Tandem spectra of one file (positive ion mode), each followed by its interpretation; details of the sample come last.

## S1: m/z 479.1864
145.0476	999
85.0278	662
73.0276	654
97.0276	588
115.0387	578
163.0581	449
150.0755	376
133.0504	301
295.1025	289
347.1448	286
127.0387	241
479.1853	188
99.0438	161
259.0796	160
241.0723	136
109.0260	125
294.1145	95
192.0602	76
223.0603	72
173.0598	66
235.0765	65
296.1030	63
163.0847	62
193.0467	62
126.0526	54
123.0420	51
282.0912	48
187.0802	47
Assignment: Ion formula C19H31N2O12+; adduct and structure open. Confidence 0.99. Eluted at 1.7 min.
Annotated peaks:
- 73.0276 = C3H5O2+
- 85.0278 = C4H5O2+
- 97.0276 = C5H5O2+
- 99.0438 = C5H7O2+
- 115.0387 = C5H7O3+
- 123.0420 = C2H7N2O4+
- 127.0387 = C6H7O3+
- 133.0504 = C5H9O4+
- 150.0755 = C5H12NO4+
- 173.0598 = C11H9O2+
- 193.0467 = C5H9N2O6+
- 223.0603 = C11H11O5+
- 235.0765 = C16H11O2+
- 241.0723 = C11H13O6+
- 295.1025 = C11H19O9+
- 347.1448 = C14H23N2O8+
- 479.1853 = C19H31N2O12+ precursor

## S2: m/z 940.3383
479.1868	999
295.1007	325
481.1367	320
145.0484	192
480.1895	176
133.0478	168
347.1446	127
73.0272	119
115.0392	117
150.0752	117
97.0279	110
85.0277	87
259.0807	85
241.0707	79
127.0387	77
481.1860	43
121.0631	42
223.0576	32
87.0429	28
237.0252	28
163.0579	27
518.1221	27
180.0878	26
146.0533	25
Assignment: Tentatively Thalictricoside, O=[N+]([O-])CCc1ccc(OC2OC(COC3OCC(O)C(O)C3O)C(O)C(O)C2O)cc1 or a related isomer (C19H27NO12, [2M+NH4]+). This ion alone may not settle the call. Confidence 0.65. Eluted at 1.7 min.
Annotated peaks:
- 85.0277 = C4H5O2+
- 97.0279 = C5H5O2+
- 115.0392 = C5H7O3+
- 127.0387 = C6H7O3+
- 145.0484 = C6H9O4+
- 150.0752 = C5H12NO4+
- 241.0707 = C11H13O6+
- 259.0807 = C11H15O7+
- 295.1007 = C11H19O9+

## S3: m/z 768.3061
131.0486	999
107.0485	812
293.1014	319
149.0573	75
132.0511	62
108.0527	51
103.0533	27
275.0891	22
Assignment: Tentatively CC(C)CC(CC(=O)O)(OC1OC(CO)C(OC(=O)C=Cc2ccccc2)C(O)C1O)C(=O)OCc1ccc(OC2OC(CO)C(O)C(O)C2O)cc1 or a related isomer (C36H46O17, [M+NH4]+). Confidence 0.52. Eluted at 2.7 min.
Annotated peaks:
- 107.0485 = C7H7O+
- 131.0486 = C9H7O+
- 293.1014 = C15H17O6+
Chance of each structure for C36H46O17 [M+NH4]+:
- CC(C)CC(CC(=O)O)(OC1OC(CO)C(OC(=O)C=Cc2ccccc2)C(O)C1O)C(=O)OCc1ccc(OC2OC(CO)C(O)C(O)C2O)cc1 (0.41)
- something else (0.59)

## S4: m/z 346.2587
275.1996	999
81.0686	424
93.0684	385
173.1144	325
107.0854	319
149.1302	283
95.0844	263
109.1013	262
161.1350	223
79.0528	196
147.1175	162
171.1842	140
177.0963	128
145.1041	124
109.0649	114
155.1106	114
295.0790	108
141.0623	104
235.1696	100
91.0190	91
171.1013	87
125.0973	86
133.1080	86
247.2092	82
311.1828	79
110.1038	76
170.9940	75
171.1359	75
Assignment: Best ion formula, uncertain: C18H36NO5+. Confidence 0.73. Eluted at 2.8 min.
Annotated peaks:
- 79.0528 = C6H7+
- 81.0686 = C6H9+
- 93.0684 = C7H9+
- 95.0844 = C7H11+
- 107.0854 = C8H11+
- 109.0649 = C7H9O+
- 109.1013 = C8H13+
- 125.0973 = C8H13O+
- 147.1175 = C11H15+
- 171.1013 = C9H15O3+
- 171.1359 = C10H19O2+
- 235.1696 = C15H23O2+
- 275.1996 = C18H27O2+ loss of H9NO3

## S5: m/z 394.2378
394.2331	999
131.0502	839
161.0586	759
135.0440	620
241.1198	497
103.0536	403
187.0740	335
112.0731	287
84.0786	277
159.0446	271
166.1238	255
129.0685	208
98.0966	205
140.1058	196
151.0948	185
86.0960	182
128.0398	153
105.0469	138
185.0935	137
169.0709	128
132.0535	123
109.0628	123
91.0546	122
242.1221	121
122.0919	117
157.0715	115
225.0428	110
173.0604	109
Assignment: Best ion formula, uncertain: C25H32NO3+. Confidence 0.85. Eluted at 3.7 min.
Annotated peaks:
- 86.0960 = C5H12N+
- 91.0546 = C7H7+
- 98.0966 = C6H12N+
- 103.0536 = C8H7+
- 129.0685 = C10H9+
- 131.0502 = C9H7O+
- 135.0440 = C8H7O2+
- 140.1058 = C8H14NO+
- 159.0446 = C10H7O2+
- 161.0586 = C10H9O2+
- 166.1238 = C10H16NO+
- 173.0604 = C11H9O2+
- 187.0740 = C12H11O2+
- 241.1198 = C16H17O2+
- 394.2331 = C25H32NO3+ precursor

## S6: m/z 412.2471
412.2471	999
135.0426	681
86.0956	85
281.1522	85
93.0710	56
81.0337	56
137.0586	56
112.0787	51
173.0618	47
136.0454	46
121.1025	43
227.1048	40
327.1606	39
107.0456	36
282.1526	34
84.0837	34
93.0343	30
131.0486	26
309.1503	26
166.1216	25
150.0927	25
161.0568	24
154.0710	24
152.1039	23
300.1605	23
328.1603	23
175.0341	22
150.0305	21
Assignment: Best ion formula, uncertain: C23H35NNaO4+. This ion alone may not settle the call. Confidence 0.82. Eluted at 3.9 min.
Annotated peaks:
- 81.0337 = C5H5O+
- 86.0956 = C5H12N+
- 93.0343 = C6H5O+
- 93.0710 = C7H9+
- 107.0456 = C5H8NaO+
- 121.1025 = C9H13+
- 173.0618 = C11H9O2+
- 281.1522 = C17H22NaO2+
- 412.2471 = C23H35NNaO4+ precursor

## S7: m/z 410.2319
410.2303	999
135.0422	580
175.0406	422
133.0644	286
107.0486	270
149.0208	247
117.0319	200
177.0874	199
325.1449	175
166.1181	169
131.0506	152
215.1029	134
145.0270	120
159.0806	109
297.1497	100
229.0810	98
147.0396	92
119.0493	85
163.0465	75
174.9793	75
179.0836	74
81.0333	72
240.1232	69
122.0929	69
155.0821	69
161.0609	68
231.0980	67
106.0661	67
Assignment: Best ion formula, uncertain: C25H32NO4+. Confidence 0.83. Eluted at 3.9 min.
Annotated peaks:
- 81.0333 = C5H5O+
- 106.0661 = C7H8N+
- 107.0486 = C7H7O+
- 117.0319 = C8H5O+
- 119.0493 = C8H7O+
- 131.0506 = C9H7O+
- 133.0644 = C9H9O+
- 135.0422 = C8H7O2+
- 145.0270 = C9H5O2+
- 159.0806 = C11H11O+
- 161.0609 = C10H9O2+
- 175.0406 = C10H7O3+
- 179.0836 = C14H11+
- 240.1232 = C12H18NO4+
- 297.1497 = C19H21O3+
- 325.1449 = C20H21O4+ loss of C5H11N
- 410.2303 = C25H32NO4+ precursor

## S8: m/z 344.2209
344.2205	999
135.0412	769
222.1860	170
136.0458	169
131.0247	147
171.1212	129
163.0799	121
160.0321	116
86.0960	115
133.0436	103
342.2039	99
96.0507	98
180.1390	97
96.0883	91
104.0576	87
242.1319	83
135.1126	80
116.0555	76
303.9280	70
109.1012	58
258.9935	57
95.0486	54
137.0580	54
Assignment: Best ion formula, uncertain: C21H30NO3+. Some main peaks are unassigned, so the spectrum may be mixed. Eluted at 4.0 min.

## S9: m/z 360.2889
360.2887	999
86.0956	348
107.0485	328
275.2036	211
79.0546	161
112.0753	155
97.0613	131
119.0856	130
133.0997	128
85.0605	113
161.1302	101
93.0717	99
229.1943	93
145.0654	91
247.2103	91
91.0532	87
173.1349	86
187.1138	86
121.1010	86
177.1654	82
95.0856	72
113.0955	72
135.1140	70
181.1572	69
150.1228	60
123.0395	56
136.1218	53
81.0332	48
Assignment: Best ion formula, uncertain: C23H38NO2+. Confidence 0.89. Eluted at 4.3 min.
Annotated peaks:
- 79.0546 = C6H7+
- 81.0332 = C5H5O+
- 86.0956 = C5H12N+
- 91.0532 = C7H7+
- 93.0717 = C7H9+
- 95.0856 = C7H11+
- 107.0485 = C7H7O+
- 112.0753 = C6H10NO+
- 113.0955 = C7H13O+
- 119.0856 = C9H11+
- 121.1010 = C9H13+
- 133.0997 = C10H13+
- 145.0654 = C10H9O+
- 177.1654 = C13H21+
- 181.1572 = C12H21O+
- 187.1138 = C13H15O+
- 229.1943 = C17H25+
- 275.2036 = C18H27O2+ loss of C5H11N
- 360.2887 = C23H38NO2+ precursor

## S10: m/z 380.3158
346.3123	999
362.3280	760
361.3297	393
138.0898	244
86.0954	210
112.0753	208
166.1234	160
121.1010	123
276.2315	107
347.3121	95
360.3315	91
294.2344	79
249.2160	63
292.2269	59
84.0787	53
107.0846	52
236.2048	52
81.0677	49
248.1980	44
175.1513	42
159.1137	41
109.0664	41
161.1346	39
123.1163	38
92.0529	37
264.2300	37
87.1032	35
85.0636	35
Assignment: Best ion formula, uncertain: C23H42NO3+. Eluted at 4.3 min.

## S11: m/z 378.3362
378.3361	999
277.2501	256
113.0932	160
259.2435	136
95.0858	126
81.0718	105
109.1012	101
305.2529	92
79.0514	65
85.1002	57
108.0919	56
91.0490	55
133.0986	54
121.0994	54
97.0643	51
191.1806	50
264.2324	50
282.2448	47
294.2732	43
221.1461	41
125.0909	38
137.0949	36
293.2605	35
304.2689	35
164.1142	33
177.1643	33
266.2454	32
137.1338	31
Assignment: Best ion formula, uncertain: C24H44NO2+. This ion alone may not settle the call. Confidence 0.53. Eluted at 4.6 min.
Annotated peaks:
- 81.0718 = C6H9+
- 85.1002 = C6H13+
- 95.0858 = C7H11+
- 97.0643 = C6H9O+
- 109.1012 = C8H13+
- 121.0994 = C9H13+
- 137.0949 = C9H13O+
- 137.1338 = C10H17+
- 177.1643 = C13H21+
- 191.1806 = C14H23+
- 259.2435 = C19H31+
- 264.2324 = C17H30NO+
- 266.2454 = C17H32NO+
- 277.2501 = C19H33O+
- 282.2448 = C17H32NO2+ loss of C7H12
- 378.3361 = C24H44NO2+ precursor

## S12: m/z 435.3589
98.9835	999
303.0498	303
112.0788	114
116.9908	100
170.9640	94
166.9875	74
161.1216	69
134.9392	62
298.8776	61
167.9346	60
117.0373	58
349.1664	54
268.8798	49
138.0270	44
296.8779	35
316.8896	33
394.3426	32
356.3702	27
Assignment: Best ion formula, uncertain: C24H52O4P+. Likely class: Organic phosphoric acids and derivatives. Confidence 0.76. Eluted at 5.7 min.
Annotated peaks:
- 98.9835 = H4O4P+
Chance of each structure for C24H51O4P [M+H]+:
- Tris(2-ethylhexyl)phosphate, CCCCC(CC)COP(=O)(OCC(CC)CCCC)OCC(CC)CCCC (0.35)
- something else (0.65)

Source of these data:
Mass spectrometer: Maxis II HD Bruker q-TOF
Preparation in this study: Pooled pure compounds per plate column, analysed by LC-ESI-MS/MS on a Maxis II HD Bruker q-TOF in positive mode with one LC method.
Run details: material: 3-[2-(3-hydroxyphenyl)ethyl]-5-methoxyphenol; run type: standard
Data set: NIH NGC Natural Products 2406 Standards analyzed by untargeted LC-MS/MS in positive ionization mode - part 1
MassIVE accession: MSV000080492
